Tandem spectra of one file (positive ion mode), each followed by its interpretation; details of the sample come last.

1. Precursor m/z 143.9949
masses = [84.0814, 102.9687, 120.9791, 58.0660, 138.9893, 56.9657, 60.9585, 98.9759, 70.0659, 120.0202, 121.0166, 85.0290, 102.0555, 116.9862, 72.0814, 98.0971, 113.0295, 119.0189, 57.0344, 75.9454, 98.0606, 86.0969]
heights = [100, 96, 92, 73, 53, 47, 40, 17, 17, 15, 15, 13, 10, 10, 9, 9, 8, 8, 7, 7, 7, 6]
No formula scored well. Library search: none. CE 27.5.

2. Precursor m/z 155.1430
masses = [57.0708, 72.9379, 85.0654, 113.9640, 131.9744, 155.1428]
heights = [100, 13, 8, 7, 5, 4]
Likely formula C10H18O ([M+H]+, ion C10H19O+). Confidence 0.83. CE 27.5.
Fragment ions: 57.0708 C4H9+; 85.0654 C5H9O+; 155.1428 C10H19O+ (precursor)

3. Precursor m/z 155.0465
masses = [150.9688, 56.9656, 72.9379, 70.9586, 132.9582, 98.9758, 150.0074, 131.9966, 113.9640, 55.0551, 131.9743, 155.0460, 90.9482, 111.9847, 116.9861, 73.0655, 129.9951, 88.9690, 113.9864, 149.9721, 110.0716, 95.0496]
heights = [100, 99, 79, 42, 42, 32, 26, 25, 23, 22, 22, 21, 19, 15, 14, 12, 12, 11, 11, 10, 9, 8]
No formula scored well. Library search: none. CE 27.5.

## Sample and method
Organism listed for the study: Citrus trifoliata
Mass spectrometer: Q Exactive
Project: Reference metabolome of Citrus trifoliata, several tissues, redundant spectra removed
